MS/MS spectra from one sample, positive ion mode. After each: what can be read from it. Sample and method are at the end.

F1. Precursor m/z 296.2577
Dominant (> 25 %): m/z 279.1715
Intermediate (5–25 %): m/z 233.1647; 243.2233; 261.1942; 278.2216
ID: Ion formula C18H34NO2+; adduct and structure open. This scan alone may not settle the call. Much of the strong signal is not assigned to this ion. Elutes at 6.6 min.

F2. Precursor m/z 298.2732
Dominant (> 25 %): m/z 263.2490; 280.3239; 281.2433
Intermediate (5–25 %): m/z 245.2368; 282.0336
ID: Best ion formula, uncertain: C18H36NO2+. Elutes at 6.8 min.

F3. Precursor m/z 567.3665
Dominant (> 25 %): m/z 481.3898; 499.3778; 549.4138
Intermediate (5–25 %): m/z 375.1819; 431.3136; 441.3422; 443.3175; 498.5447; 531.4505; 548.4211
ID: Ion formula C35H51O6+; adduct and structure open. This scan alone may not settle the call. Much of the strong signal is not assigned to this ion. Elutes at 6.8 min.

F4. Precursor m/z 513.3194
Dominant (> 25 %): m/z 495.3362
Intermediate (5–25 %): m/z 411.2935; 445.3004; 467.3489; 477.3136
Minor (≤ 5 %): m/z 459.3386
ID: Ion formula C31H45O6+; adduct and structure open. This scan alone may not settle the call. Much of the strong signal is not assigned to this ion. Elutes at 6.4 min.

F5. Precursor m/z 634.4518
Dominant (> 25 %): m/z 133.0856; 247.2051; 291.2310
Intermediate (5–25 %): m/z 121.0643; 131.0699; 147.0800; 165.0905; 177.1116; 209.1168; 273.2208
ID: Tentatively Nonoxynol-9, CCCCCCCCCc1ccc(OCCOCCOCCOCCOCCOCCOCCOCCOCCO)cc1 (C33H60O10, [M+NH4]+). Likely class: Phenol ethers. Elutes at 6.7 min.
Assigned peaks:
121.0643 = C8H9O+
131.0699 = C6H11O3+
133.0856 = C6H13O3+
147.0800 = C10H11O+
165.0905 = C10H13O2+
177.1116 = C8H17O4+
209.1168 = C12H17O3+
247.2051 = C17H27O+
273.2208 = C19H29O+
291.2310 = C19H31O2+
Ranked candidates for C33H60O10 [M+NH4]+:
Nonoxynol-9, CCCCCCCCCc1ccc(OCCOCCOCCOCCOCCOCCOCCOCCOCCO)cc1 52%
CCC(C)CCC(CC)c1ccc(OCCOCCOCCOCCOCCOCCOCCOCCOCCO)cc1 7%
CCC(C)CC(C)(CC)c1ccc(OCCOCCOCCOCCOCCOCCOCCOCCOCCO)cc1 6%
CCCCCCC(C)(C)c1ccc(OCCOCCOCCOCCOCCOCCOCCOCCOCCO)cc1 5%
other 30%

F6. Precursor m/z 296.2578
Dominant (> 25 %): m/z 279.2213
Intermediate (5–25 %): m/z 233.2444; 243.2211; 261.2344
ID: Best ion formula, uncertain: C18H34NO2+. This scan alone may not settle the call. Elutes at 6.4 min.

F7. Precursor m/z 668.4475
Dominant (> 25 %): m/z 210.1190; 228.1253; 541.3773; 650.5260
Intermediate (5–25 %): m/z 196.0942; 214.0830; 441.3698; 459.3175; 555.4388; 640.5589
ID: Ion formula C35H62N3O9+; adduct and structure open. This scan alone may not settle the call. Elutes at 6.7 min.

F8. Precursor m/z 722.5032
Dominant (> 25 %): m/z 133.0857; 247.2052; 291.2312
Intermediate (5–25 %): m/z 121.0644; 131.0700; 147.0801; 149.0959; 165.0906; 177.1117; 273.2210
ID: [M+NH4]+ of C37H68O12; a weak lead is CCCCCCCCCc1ccc(OCCOCCOCCOCCOCCOCCOCCOCCOCCOCCOCCO)cc1 or something close to it. Likely class: Phenol ethers. Elutes at 6.6 min.
Assigned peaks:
121.0644 = C8H9O+
131.0700 = C6H11O3+
133.0857 = C6H13O3+
147.0801 = C10H11O+
149.0959 = C10H13O+
165.0906 = C10H13O2+
177.1117 = C8H17O4+
247.2052 = C17H27O+
273.2210 = C19H29O+
291.2312 = C19H31O2+
Ranked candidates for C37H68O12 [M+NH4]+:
CCCCCCCCCc1ccc(OCCOCCOCCOCCOCCOCCOCCOCCOCCOCCOCCO)cc1 39%
CCCCCCC(C)(C)c1ccc(OCCOCCOCCOCCOCCOCCOCCOCCOCCOCCOCCO)cc1 5%
CCC(C)CCC(CC)c1ccc(OCCOCCOCCOCCOCCOCCOCCOCCOCCOCCOCCO)cc1 5%
CCCCCC(C)(CC)c1ccc(OCCOCCOCCOCCOCCOCCOCCOCCOCCOCCOCCO)cc1 4%
other 47%

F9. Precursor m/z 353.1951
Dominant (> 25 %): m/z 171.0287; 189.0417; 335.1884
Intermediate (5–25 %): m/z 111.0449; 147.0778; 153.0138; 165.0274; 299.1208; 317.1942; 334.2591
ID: Ion formula C19H29O6+; adduct and structure open. This scan alone may not settle the call. Elutes at 6.5 min.

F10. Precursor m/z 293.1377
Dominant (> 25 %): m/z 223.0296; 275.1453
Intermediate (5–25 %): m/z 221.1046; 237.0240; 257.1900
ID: Ion formula C16H21O5+; adduct and structure open. This scan alone may not settle the call. Much of the strong signal is not assigned to this ion. Elutes at 6.3 min.

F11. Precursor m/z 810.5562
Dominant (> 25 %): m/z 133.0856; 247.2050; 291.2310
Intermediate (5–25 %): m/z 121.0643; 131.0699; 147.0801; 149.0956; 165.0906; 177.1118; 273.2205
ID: [M+NH4]+ of C41H76O14; a weak lead is CCCCCCCCCc1ccc(OCCOCCOCCOCCOCCOCCOCCOCCOCCOCCOCCOCCOCCO)cc1 or something close to it. Likely class: Phenol ethers. Elutes at 6.5 min.
Assigned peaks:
121.0643 = C8H9O+
131.0699 = C6H11O3+
133.0856 = C6H13O3+
147.0801 = C10H11O+
149.0956 = C10H13O+
165.0906 = C10H13O2+
177.1118 = C8H17O4+
247.2050 = C17H27O+
273.2205 = C19H29O+
291.2310 = C19H31O2+
Ranked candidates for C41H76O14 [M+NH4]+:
CCCCCCCCCc1ccc(OCCOCCOCCOCCOCCOCCOCCOCCOCCOCCOCCOCCOCCO)cc1 38%
CCC(C)CCC(CC)c1ccc(OCCOCCOCCOCCOCCOCCOCCOCCOCCOCCOCCOCCOCCO)cc1 6%
CCCCCCC(C)(C)c1ccc(OCCOCCOCCOCCOCCOCCOCCOCCOCCOCCOCCOCCOCCO)cc1 5%
CCCCCC(C)(CC)c1ccc(OCCOCCOCCOCCOCCOCCOCCOCCOCCOCCOCCOCCOCCO)cc1 4%
other 47%

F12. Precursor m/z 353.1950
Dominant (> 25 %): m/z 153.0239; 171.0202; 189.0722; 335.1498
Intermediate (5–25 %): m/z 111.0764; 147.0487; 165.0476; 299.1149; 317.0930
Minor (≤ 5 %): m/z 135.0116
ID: Ion formula C19H29O6+; adduct and structure open. This scan alone may not settle the call. Much of the strong signal is not assigned to this ion. Elutes at 6.4 min.

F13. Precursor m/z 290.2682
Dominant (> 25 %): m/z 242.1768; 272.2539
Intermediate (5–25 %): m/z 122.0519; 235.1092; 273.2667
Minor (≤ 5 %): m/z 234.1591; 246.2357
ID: Best ion formula, uncertain: C16H36NO3+. This scan alone may not settle the call. Much of the strong signal is not assigned to this ion. Elutes at 6.2 min.

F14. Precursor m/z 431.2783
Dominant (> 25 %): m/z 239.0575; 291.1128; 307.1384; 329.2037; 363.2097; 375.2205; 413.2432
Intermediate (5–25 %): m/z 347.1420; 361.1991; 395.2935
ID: Ion formula C26H39O5+; adduct and structure open. This scan alone may not settle the call. Much of the strong signal is not assigned to this ion. Elutes at 6.7 min.

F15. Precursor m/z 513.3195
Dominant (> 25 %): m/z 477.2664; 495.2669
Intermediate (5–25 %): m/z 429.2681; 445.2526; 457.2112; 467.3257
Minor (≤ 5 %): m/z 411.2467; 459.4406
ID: Ion formula C31H45O6+; adduct and structure open. This scan alone may not settle the call. Much of the strong signal is not assigned to this ion. Elutes at 6.6 min.

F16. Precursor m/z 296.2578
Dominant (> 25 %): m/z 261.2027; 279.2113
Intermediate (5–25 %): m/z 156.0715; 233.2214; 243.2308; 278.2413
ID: Best ion formula, uncertain: C18H34NO2+. Much of the strong signal is not assigned to this ion. Elutes at 6.7 min.

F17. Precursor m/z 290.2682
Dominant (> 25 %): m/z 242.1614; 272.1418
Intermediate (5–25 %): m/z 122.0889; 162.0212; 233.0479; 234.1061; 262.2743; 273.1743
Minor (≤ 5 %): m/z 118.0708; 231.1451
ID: Best ion formula, uncertain: C16H36NO3+. Much of the strong signal is not assigned to this ion. Elutes at 6.6 min.

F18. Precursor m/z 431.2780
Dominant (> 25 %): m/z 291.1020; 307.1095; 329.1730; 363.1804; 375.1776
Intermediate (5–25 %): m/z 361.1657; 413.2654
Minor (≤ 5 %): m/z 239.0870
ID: Ion formula C26H39O5+; adduct and structure open. This scan alone may not settle the call. Much of the strong signal is not assigned to this ion. Elutes at 6.9 min.

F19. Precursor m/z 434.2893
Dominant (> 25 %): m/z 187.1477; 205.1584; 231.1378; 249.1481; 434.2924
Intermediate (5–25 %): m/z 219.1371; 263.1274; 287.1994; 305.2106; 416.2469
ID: Best ion formula, uncertain: C25H40NO5+. Elutes at 6.8 min.
Assigned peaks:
187.1477 = C14H19+
205.1584 = C14H21O+
219.1371 = C14H19O2+
231.1378 = C15H19O2+
249.1481 = C15H21O3+ (loss of C10H19NO2)
263.1274 = C15H19O4+ (loss of C10H21NO)
287.1994 = C19H27O2+ (loss of C6H13NO3)
305.2106 = C19H29O3+ (loss of C6H11NO2)
434.2924 = C25H40NO5+ (precursor)

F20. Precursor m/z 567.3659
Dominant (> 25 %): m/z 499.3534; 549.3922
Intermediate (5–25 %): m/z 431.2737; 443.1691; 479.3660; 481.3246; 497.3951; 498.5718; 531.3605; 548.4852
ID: Ion formula C35H51O6+; adduct and structure open. This scan alone may not settle the call. Much of the strong signal is not assigned to this ion. Elutes at 6.5 min.

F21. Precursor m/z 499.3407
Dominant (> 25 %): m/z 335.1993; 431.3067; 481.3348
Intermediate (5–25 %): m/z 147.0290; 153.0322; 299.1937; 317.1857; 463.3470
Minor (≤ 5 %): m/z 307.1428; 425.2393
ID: Best ion formula, uncertain: C31H47O5+. Elutes at 6.6 min.

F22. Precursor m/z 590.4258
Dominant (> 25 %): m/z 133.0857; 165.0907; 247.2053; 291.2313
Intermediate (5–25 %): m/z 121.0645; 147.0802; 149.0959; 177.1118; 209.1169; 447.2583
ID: [M+NH4]+ of C31H56O9; a weak lead is CCCCCCCCCc1ccc(OCCOCCOCCOCCOCCOCCOCCOCCO)cc1 or something close to it. Elutes at 6.7 min.
Assigned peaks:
121.0645 = C8H9O+
147.0802 = C10H11O+
149.0959 = C10H13O+
165.0907 = C10H13O2+
209.1169 = C12H17O3+
247.2053 = C17H27O+
291.2313 = C19H31O2+
447.2583 = C22H39O9+ (loss of C9H21N)
Ranked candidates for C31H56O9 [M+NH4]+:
CCCCCCCCCc1ccc(OCCOCCOCCOCCOCCOCCOCCOCCO)cc1 32%
CCCCCCC(C)(C)c1ccc(OCCOCCOCCOCCOCCOCCOCCOCCO)cc1 6%
CCC(C)CCC(CC)c1ccc(OCCOCCOCCOCCOCCOCCOCCOCCO)cc1 4%
CCCCC(CCCC)c1ccc(OCCOCCOCCOCCOCCOCCOCCOCCO)cc1 4%
CCCCCC(C)(CC)c1ccc(OCCOCCOCCOCCOCCOCCOCCOCCO)cc1 3%
other 51%

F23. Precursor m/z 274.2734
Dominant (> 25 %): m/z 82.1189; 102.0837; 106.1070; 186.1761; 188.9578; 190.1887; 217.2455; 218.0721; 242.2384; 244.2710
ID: Best ion formula, uncertain: C16H36NO2+. Much of the strong signal is not assigned to this ion. Elutes at 6.3 min.

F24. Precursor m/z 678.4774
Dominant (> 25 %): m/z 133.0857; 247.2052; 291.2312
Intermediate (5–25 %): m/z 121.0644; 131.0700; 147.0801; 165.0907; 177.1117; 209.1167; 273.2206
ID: [M+NH4]+ of C35H64O11; a weak lead is CCCCCCCCCc1ccc(OCCOCCOCCOCCOCCOCCOCCOCCOCCOCCO)cc1 or something close to it. Likely class: Phenol ethers. Elutes at 6.6 min.
Assigned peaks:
121.0644 = C8H9O+
131.0700 = C6H11O3+
133.0857 = C6H13O3+
147.0801 = C10H11O+
165.0907 = C10H13O2+
177.1117 = C8H17O4+
209.1167 = C12H17O3+
247.2052 = C17H27O+
273.2206 = C19H29O+
291.2312 = C19H31O2+
Ranked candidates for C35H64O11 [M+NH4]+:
CCCCCCCCCc1ccc(OCCOCCOCCOCCOCCOCCOCCOCCOCCOCCO)cc1 34%
CC(C)CC(C)CC(C)c1ccc(OCCOCCOCCOCCOCCOCCOCCOCCOCCOCCO)cc1 6%
CCC(C)CCC(CC)c1ccc(OCCOCCOCCOCCOCCOCCOCCOCCOCCOCCO)cc1 6%
CCCCCCC(C)(C)c1ccc(OCCOCCOCCOCCOCCOCCOCCOCCOCCOCCO)cc1 4%
CC(C)CCCCCCc1ccc(OCCOCCOCCOCCOCCOCCOCCOCCOCCOCCO)cc1 3%
other 47%

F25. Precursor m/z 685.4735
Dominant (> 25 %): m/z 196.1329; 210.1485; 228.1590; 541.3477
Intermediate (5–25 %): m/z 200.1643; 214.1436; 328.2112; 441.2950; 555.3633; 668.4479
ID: C35H65N4O9+; most likely C35H61N3O9 as [M+NH4]+. No structure assigned. Likely class: Peptidomimetics. Elutes at 6.9 min.
Assigned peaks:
196.1329 = C11H18NO2+
200.1643 = C11H22NO2+
210.1485 = C12H20NO2+
214.1436 = C11H20NO3+
228.1590 = C12H22NO3+
328.2112 = C17H30NO5+
441.2950 = C23H41N2O6+
541.3477 = C28H49N2O8+ (loss of C7H16N2O)
555.3633 = C29H51N2O8+ (loss of C6H14N2O)
668.4479 = C35H62N3O9+ (loss of NH3)
Ranked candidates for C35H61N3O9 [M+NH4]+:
Enniatin A1, CCC(C)C1C(=O)OC(C(C)C)C(=O)N(C)C(C(C)CC)C(=O)OC(C(C)C)C(=O)N(C)C(C(C)C)C(=O)OC(C(C)C)C(=O)N1C 10%
CCC(C)C1C(=O)OC(C(C)C)C(=O)N(C)C(CC(C)C)C(=O)OC(C(C)C)C(=O)N(C)C(C(C)C)C(=O)OC(C(C)C)C(=O)N1C 3%
other 87%

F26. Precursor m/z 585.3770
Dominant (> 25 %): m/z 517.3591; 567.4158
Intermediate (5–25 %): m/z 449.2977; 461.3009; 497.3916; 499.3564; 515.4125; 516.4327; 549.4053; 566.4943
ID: Ion formula C35H53O7+; adduct and structure open. This scan alone may not settle the call. Much of the strong signal is not assigned to this ion. Elutes at 6.5 min.

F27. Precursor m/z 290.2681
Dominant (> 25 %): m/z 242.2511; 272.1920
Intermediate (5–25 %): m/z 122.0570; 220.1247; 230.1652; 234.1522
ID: Ion formula C16H36NO3+; adduct and structure open. This scan alone may not settle the call. Much of the strong signal is not assigned to this ion. Elutes at 6.4 min.

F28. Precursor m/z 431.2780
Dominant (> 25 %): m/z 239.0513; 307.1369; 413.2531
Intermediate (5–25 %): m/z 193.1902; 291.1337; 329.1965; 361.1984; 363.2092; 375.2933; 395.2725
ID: Best ion formula, uncertain: C26H39O5+. This scan alone may not settle the call. Much of the strong signal is not assigned to this ion. Elutes at 6.5 min.

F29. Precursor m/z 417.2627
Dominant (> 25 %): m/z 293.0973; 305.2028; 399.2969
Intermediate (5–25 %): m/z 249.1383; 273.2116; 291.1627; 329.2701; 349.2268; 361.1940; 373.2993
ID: Ion formula C25H37O5+; adduct and structure open. This scan alone may not settle the call. Much of the strong signal is not assigned to this ion. Elutes at 6.8 min.

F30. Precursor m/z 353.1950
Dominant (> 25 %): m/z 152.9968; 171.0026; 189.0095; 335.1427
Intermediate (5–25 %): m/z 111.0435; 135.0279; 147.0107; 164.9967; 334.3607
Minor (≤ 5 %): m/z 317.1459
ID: Ion formula C19H29O6+; adduct and structure open. This scan alone may not settle the call. Much of the strong signal is not assigned to this ion. Elutes at 6.7 min.

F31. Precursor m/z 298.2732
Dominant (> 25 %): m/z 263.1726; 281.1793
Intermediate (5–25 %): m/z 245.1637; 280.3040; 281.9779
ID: Best ion formula, uncertain: C18H36NO2+. This scan alone may not settle the call. Much of the strong signal is not assigned to this ion. Elutes at 6.6 min.

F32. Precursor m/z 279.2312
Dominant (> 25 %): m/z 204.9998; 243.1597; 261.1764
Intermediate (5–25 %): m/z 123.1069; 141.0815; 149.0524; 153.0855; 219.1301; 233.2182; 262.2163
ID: Ion formula C18H31O2+; adduct and structure open. This scan alone may not settle the call. Much of the strong signal is not assigned to this ion. Elutes at 6.2 min.

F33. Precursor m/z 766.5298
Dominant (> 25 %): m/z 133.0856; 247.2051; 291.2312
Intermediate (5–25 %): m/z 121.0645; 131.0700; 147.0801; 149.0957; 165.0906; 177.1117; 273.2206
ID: [M+NH4]+ of C39H72O13; a weak lead is CCCCCCCCCc1ccc(OCCOCCOCCOCCOCCOCCOCCOCCOCCOCCOCCOCCO)cc1 or something close to it. Likely class: Phenol ethers. Elutes at 6.5 min.
Assigned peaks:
121.0645 = C8H9O+
131.0700 = C6H11O3+
133.0856 = C6H13O3+
147.0801 = C10H11O+
149.0957 = C10H13O+
165.0906 = C10H13O2+
177.1117 = C8H17O4+
247.2051 = C17H27O+
273.2206 = C19H29O+
291.2312 = C19H31O2+
Ranked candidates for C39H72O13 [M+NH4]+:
CCCCCCCCCc1ccc(OCCOCCOCCOCCOCCOCCOCCOCCOCCOCCOCCOCCO)cc1 36%
CCC(C)CCC(CC)c1ccc(OCCOCCOCCOCCOCCOCCOCCOCCOCCOCCOCCOCCO)cc1 4%
CCCCCCC(C)(C)c1ccc(OCCOCCOCCOCCOCCOCCOCCOCCOCCOCCOCCOCCO)cc1 3%
other 57%

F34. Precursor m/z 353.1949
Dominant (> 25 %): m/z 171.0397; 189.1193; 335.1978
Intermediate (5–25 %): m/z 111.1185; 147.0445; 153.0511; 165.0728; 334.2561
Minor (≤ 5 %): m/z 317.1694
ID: Ion formula C19H29O6+; adduct and structure open. This scan alone may not settle the call. Much of the strong signal is not assigned to this ion. Elutes at 6.8 min.

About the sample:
Source given for the study: soil microbial community
Acquired on: LTQ Orbitrap Velos Pro
Sample metadata: time: 20 min after wet-up; material: arid grassland soil; method: LC-MS/MS positive mode, reversed-phase lipidomics; treatment: rewetting with water to 19% gravimetric water
Study: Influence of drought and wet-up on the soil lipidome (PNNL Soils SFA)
Tags: soil lipidomics, drought, wet-up
MassIVE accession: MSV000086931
